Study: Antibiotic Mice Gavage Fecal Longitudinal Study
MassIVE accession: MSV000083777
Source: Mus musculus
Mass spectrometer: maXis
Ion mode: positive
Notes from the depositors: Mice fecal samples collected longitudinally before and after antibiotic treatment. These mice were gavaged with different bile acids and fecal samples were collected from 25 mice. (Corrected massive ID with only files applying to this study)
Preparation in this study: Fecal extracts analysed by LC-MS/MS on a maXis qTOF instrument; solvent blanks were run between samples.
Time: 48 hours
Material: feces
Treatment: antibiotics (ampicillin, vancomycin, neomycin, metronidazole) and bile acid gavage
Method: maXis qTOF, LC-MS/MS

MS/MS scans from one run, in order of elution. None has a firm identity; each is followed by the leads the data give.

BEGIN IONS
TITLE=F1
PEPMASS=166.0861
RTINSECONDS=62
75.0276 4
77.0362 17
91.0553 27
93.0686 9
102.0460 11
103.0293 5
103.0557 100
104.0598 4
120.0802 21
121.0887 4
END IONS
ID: Best ion formula, uncertain: C9H12NO2+. The call may need more than this one scan. Much of the strong signal is not assigned to this ion.

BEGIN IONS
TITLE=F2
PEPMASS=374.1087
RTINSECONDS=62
95.0086 5
99.0658 8
102.0494 7
106.0282 15 C6H4NO+
110.0711 5
112.0425 6
114.0584 6
115.9235 6
124.0161 6
124.0402 100 C6H6NO2+
125.0416 13
125.9978 8
129.0577 7
136.0225 7
141.0231 8
147.0843 6
150.0546 6 C8H8NO2+
150.9546 5
153.0469 6
155.1104 5
161.0387 6
165.0634 5
180.0703 5
194.0417 6
197.1234 6
198.0763 38 C9H12NO4+ loss of C6H8O6
199.0841 7
201.1198 6
211.0740 6
213.0659 6
220.0583 5
238.0679 7
243.1508 5
244.0539 8
259.1374 6
END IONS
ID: Best ion formula, uncertain: C15H20NO10+. Estimated probability 0.55.

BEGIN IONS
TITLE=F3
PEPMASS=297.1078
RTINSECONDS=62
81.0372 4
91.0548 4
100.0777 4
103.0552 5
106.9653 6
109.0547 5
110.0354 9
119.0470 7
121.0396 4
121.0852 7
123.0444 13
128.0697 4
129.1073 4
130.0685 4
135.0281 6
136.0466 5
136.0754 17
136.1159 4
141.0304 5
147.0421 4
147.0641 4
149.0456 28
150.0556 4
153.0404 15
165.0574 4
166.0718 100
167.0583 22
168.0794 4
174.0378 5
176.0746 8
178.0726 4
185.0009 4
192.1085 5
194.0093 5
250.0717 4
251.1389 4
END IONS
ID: By mass alone: 123.0444 C7H7O2+, 121.0852 C5H13O3+. No confident formula. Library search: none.

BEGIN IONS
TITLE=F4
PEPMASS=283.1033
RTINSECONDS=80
86.0013 5
96.0866 7
110.0316 8
118.0660 10 C8H8N+ loss of C3H7N3O5
132.0817 7 C9H10N+ loss of C2H5N3O5
137.0455 46 C5H5N4O+ loss of C6H10O4
144.0794 7
146.0639 7
147.0636 11
148.0727 6
151.0599 100 C5H11O5+ loss of C6H4N4
152.0650 16
170.0643 5
174.0918 6
189.0076 6
193.0696 7
203.0803 5
205.0868 6
210.0758 6 C10H12NO4+ loss of CH3N3O
230.0991 5
238.1290 6
END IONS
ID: Best ion formula, uncertain: C11H15N4O5+. Estimated probability 0.67.
Ranked candidates for C11H14N4O5 [M+H]+: 1-Methylinosine, Cn1cnc2c(ncn2C2OC(CO)C(O)C2O)c1=O (10%); 6-O-methylinosine, COc1ncnc2c1ncn2C1OC(CO)C(O)C1O (3%); not listed (87%)

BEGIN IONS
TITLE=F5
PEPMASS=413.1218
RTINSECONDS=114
97.0302 11
117.9620 6
120.0810 6 C8H10N+
122.0553 7
127.0380 6
130.0592 11
131.0515 6
135.0907 6 C8H11N2+
136.0623 100 C5H6N5+
137.0502 6
137.0699 7
138.0552 6 C7H8NO2+
147.0450 6
155.0108 6
156.0822 6
157.0477 7
159.0494 6
162.0202 17
163.0226 7
170.0612 6
175.0902 5 C7H15N2OS+
186.1050 6 C8H16N3S+
193.0631 6
203.1269 6
205.0574 6 C5H9N4O5+
209.0972 12
225.0348 7
231.1123 8 C13H15N2O2+ loss of C2H6N4O4S
242.9914 7
246.0924 6
254.9927 7
272.0572 7
279.9876 6
297.9974 6
349.1639 7 C15H21N6O4+ loss of O2S
351.1593 6
END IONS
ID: Best ion formula, uncertain: C15H21N6O6S+. This scan alone may not settle the call. Estimated probability 0.67.

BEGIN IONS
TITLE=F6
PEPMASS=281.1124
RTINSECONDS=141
45.0488 3
91.0516 4
102.0484 3
103.0550 26 C8H7+ loss of C5H10N2O5
106.0644 4
107.0466 3
110.0420 3
112.9968 3
113.1098 3
120.0804 100 C8H10N+ loss of C5H7NO5
121.0872 13
130.0667 3
133.0524 3
135.0695 3
136.0803 4
144.0401 3
144.0805 3
146.0616 8
148.0694 3
148.0874 4
149.0694 3
151.0368 3
163.1223 3
166.0868 3
168.0672 3
175.0319 3
191.0734 3
191.9951 3
200.0774 3
203.9742 3
219.0548 3
220.0567 3
234.0308 3
235.1100 3
END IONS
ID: C13H17N2O5+; most likely C13H16N2O5 as [M+H]+. No structure assigned. This scan alone may not settle the call. Estimated probability 0.92.
Ranked candidates for C13H16N2O5 [M+H]+: H-phe-asp-oh, NC(Cc1ccccc1)C(=O)NC(CC(=O)O)C(=O)O (44%); Asp-Phe, NC(CC(=O)O)C(=O)NC(Cc1ccccc1)C(=O)O (8%); not listed (48%)

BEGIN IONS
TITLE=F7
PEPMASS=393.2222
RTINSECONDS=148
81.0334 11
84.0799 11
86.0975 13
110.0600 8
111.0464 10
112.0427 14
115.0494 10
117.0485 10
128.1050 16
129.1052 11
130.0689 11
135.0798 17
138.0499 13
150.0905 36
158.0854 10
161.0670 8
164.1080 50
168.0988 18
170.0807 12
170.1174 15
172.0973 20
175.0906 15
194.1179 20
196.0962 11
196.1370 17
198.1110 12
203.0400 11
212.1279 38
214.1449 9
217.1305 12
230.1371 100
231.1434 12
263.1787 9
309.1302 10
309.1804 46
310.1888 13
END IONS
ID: By mass alone: 172.0973 C8H14NO3+, 164.1080 C10H14NO+, 115.0494 C4H7N2O2+, 84.0799 C5H10N+. No confident formula. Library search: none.

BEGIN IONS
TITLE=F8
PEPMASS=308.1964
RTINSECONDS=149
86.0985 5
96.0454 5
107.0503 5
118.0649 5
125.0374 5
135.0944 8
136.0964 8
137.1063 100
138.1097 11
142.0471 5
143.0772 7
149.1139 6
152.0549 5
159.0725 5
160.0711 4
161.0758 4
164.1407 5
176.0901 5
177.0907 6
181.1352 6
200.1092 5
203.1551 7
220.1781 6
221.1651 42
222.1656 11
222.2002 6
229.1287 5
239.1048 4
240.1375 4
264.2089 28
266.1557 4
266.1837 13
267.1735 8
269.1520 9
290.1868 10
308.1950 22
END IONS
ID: Ion formula C16H26N3O3+; adduct and structure open. This scan alone may not settle the call.

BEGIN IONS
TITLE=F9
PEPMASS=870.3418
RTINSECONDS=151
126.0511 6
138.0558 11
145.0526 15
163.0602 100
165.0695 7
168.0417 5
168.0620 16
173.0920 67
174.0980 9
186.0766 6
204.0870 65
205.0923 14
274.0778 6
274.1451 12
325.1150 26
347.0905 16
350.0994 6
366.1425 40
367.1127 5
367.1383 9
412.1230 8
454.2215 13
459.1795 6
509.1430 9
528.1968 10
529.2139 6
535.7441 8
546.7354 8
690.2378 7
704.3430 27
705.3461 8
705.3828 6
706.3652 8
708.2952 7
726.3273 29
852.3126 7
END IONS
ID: By mass alone: 173.0920 C7H13N2O3+, 138.0558 C7H8NO2+. No confident formula. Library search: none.

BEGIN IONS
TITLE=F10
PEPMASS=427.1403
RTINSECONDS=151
81.0255 3
81.0579 3
96.0467 3
96.0829 3
97.0290 7 C5H5O2+
98.0597 13 C5H8NO+
102.0225 3
110.0643 4
116.0737 3
118.0308 5
120.0814 5 C8H10N+
123.0258 3
136.0616 100 C5H6N5+
137.0632 6
138.0602 3
144.0656 28 C6H10NO3+
146.0668 3
148.0446 6
148.0731 3
152.0698 3
153.0981 3
158.1094 3
160.1140 3
173.1283 3
174.0394 3
179.0352 3
190.0596 3
190.0812 3
200.0583 3
203.1120 3
204.0632 3
210.1570 3
266.1563 3
278.1551 5
383.2273 6
425.2403 5
END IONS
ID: C16H23N6O6S+; most likely C16H22N6O6S as [M+H]+. No structure assigned. This scan alone may not settle the call. Estimated probability 0.87.
Ranked candidates for C16H22N6O6S [M+H]+: CC(=O)NC(CCSCC1OC(n2cnc3c(N)ncnc32)C(O)C1O)C(=O)O (in silico) (17%); not listed (83%)

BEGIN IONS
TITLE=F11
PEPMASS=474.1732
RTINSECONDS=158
132.0450 11 C8H6NO+
133.0460 1
134.0618 3
155.0860 1
180.0999 1
187.1013 1
194.0691 5
195.0746 2
198.1114 1
208.0845 2
216.1202 3
234.1292 1
242.0934 6 C13H12N3O2+
243.1035 1
244.1090 3
257.1054 3
259.1174 16 C12H19O6+
260.1184 3
280.0920 1
284.1145 15
285.1066 2
297.1842 2
302.1253 25 C14H16N5O3+ loss of C6H8N2O4
303.1231 3
327.1187 46
328.1261 7 C12H18N5O6+ loss of C8H6N2O
345.0740 2
345.1303 100 C15H17N6O4+ loss of C5H7NO3
346.0744 1
346.1340 18
347.1310 2
474.1761 1 C20H24N7O7+ precursor
END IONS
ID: Likely Folinic acid, Nc1nc(=O)c2c([nH]1)NCC(CNc1ccc(C(=O)NC(CCC(=O)O)C(=O)O)cc1)N2C=O (C20H23N7O7, [M+H]+). Estimated probability 0.75.
Ranked candidates for C20H23N7O7 [M+H]+: Folinic acid, Nc1nc(=O)c2c([nH]1)NCC(CNc1ccc(C(=O)NC(CCC(=O)O)C(=O)O)cc1)N2C=O (75%); CN1C(=O)c2nc(N)nc(=O)n2CC1CNc1ccc(C(=O)NC(CCC(=O)O)C(=O)O)cc1 (5%); 10-Formyltetrahydrofolate, Nc1nc2c(c(=O)[nH]1)NC(CN(C=O)c1ccc(C(=O)NC(CCC(=O)O)C(=O)O)cc1)CN2 (3%); not listed (17%)

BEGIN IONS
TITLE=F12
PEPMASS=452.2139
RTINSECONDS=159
84.0452 16 C4H6NO+
110.0986 7
111.0722 6
112.0734 6
116.0704 23 C5H10NO2+
120.0445 7 C7H6NO+
129.0612 8
130.0878 9
136.0778 13
138.0555 8 C7H8NO2+
147.0433 6 C9H7O2+
165.1073 8
167.0796 11
173.0509 6
177.0557 6 C10H9O3+
183.0428 6
185.0569 6
188.0700 7 C11H10NO2+
195.0745 9
195.1015 8 C11H15O3+
196.0878 7 C12H10N3+
204.1005 7
209.0888 14 C5H13N4O5+
212.0995 7
213.1220 100 C8H15N5O2+•
214.1241 10
221.0925 10 C11H13N2O3+
223.0732 9
227.0797 6
231.1871 7
237.1172 7
243.0972 8 C10H15N2O5+
249.0275 6
283.1014 6
324.1042 7
355.1958 7 C16H27N4O5+ loss of C4H3NO2
END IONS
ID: Best ion formula, uncertain: C20H30N5O7+. Estimated probability 0.53.

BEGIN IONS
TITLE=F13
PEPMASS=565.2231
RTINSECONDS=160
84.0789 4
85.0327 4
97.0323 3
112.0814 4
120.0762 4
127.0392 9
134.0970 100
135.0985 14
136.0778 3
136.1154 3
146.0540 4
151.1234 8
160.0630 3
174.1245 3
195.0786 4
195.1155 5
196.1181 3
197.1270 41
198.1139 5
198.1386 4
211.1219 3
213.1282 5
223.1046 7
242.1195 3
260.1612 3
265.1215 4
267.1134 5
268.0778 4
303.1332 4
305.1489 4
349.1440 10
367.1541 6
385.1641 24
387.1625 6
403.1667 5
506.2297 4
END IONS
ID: By mass alone: 151.1234 C9H15N2+, 134.0970 C9H12N+, 127.0392 C6H7O3+. No confident formula. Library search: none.

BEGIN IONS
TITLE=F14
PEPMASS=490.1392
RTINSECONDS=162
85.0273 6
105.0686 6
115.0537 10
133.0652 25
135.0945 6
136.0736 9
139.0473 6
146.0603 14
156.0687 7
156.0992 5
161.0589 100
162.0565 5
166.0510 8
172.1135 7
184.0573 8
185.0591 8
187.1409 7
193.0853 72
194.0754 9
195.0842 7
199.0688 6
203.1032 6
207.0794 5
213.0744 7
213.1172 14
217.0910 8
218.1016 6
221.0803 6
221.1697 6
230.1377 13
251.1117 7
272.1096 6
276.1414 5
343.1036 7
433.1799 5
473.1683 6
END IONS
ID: By mass alone: 115.0537 C9H7+. No confident formula. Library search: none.

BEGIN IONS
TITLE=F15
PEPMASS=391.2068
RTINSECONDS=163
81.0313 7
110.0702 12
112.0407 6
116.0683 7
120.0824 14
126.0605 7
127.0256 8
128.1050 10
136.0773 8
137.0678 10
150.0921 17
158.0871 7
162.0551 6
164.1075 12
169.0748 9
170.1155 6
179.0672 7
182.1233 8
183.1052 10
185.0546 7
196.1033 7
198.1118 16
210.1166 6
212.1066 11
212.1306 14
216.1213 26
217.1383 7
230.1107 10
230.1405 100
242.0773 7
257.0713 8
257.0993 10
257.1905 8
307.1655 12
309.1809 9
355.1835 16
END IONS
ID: By mass alone: 164.1075 C10H14NO+, 150.0921 C9H12NO+. No confident formula. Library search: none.

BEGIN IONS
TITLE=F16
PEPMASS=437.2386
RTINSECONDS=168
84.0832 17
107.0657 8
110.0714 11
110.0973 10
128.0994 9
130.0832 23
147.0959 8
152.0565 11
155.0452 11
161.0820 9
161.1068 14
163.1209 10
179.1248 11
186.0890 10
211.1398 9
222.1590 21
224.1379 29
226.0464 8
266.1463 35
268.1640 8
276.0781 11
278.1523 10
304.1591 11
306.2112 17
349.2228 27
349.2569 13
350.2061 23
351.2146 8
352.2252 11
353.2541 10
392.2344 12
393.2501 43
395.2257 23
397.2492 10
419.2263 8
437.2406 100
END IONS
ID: Precursor loses CO2 to 393.2501. By mass alone: 161.1068 C10H13N2+, 155.0452 C6H7N2O3+, 110.0973 C7H12N+. No confident formula. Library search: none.
